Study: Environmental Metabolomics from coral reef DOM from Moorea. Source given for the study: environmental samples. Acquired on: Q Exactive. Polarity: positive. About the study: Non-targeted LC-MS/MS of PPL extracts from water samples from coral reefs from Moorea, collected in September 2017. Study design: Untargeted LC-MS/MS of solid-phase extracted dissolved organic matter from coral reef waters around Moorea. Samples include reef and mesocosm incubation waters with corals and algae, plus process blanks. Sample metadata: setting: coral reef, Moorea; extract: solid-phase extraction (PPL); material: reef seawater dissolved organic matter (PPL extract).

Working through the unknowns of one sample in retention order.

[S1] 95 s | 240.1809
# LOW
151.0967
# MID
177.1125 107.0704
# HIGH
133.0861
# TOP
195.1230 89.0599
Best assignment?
Small ions: 107.0704 C4H11O3+. No formula scored well. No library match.

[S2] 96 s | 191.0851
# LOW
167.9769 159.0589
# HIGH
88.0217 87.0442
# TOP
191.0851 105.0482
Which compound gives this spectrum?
Small ions: 87.0442 C4H7O2+. No formula scored well. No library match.

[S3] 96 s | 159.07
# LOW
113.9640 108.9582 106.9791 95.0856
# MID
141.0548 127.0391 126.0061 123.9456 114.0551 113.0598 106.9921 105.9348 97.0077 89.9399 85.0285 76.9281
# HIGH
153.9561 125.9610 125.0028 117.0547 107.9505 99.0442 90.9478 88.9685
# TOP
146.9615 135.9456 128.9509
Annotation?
Likely inorganic or metal-containing ion. A better scan would help confirm this.

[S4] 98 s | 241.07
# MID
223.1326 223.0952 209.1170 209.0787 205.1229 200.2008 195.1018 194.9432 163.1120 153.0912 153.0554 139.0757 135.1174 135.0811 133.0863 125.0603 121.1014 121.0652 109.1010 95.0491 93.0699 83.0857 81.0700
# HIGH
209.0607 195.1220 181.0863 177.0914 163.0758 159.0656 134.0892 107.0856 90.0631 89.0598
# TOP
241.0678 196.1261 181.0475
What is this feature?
Small ions: 159.0656 C7H11O4+, 153.0554 C8H9O3+, 135.0811 C9H11O+, 133.0863 C6H13O3+, 125.0603 C7H9O2+, 121.0652 C8H9O+, 107.0856 C8H11+, 95.0491 C6H7O+, 93.0699 C7H9+, 89.0598 C4H9O2+, 83.0857 C6H11+, 81.0700 C6H9+. Possible markers: 89.0598 (polyethylene glycol unit). No formula scored well. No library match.

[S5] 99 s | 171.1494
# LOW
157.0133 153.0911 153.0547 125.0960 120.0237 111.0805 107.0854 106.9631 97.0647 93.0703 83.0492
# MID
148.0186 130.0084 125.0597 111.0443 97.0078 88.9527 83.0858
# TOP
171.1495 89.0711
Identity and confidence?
Small ions: 111.0805 C7H11O+, 97.0647 C6H9O+, 89.0711 C3H9N2O+, 83.0858 C6H11+, 83.0492 C5H7O+. No formula scored well. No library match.

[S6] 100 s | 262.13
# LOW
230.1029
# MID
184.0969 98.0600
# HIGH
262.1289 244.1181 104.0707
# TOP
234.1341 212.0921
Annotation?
Small ions: 104.0707 C4H10NO2+, 98.0600 C5H8NO+. No formula scored well. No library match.

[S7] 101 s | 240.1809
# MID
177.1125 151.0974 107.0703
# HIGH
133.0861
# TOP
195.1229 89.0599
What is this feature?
Small ions: 107.0703 C4H11O3+. No formula scored well. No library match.

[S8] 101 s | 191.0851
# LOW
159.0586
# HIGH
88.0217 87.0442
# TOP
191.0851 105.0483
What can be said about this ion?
Small ions: 87.0442 C4H7O2+. No formula scored well. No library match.

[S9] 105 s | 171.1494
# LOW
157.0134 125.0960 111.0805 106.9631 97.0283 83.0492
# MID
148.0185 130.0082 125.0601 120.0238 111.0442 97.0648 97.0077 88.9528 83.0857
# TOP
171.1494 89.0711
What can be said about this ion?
Small ions: 97.0648 C6H9O+, 89.0711 C3H9N2O+, 83.0857 C6H11+, 83.0492 C5H7O+. No formula scored well. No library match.

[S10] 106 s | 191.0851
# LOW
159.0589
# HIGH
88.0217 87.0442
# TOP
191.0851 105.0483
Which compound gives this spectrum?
Small ions: 87.0442 C4H7O2+. No formula scored well. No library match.

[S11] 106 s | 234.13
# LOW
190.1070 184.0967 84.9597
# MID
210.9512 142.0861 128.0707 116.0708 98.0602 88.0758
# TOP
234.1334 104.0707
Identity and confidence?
No formula scored well. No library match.

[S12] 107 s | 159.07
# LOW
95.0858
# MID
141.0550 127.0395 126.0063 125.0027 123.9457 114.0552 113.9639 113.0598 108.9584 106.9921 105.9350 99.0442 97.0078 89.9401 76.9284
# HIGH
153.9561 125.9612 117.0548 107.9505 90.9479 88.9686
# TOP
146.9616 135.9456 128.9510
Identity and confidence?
Likely inorganic or metal-containing ion. A better scan would help confirm this.

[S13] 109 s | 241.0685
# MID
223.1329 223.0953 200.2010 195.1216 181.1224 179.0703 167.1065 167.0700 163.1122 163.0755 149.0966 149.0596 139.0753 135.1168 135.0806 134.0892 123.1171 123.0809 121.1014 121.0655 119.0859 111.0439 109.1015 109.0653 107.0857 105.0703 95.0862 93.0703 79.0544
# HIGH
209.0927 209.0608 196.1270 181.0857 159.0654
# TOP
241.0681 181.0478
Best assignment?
Small ions: 109.0653 C7H9O+, 79.0544 C6H7+. No formula scored well. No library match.

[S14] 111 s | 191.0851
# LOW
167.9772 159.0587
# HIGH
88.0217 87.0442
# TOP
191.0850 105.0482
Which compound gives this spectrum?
Small ions: 87.0442 C4H7O2+. No formula scored well. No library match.

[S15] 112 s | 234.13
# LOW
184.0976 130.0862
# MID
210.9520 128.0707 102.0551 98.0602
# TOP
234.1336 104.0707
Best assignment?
No formula scored well. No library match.
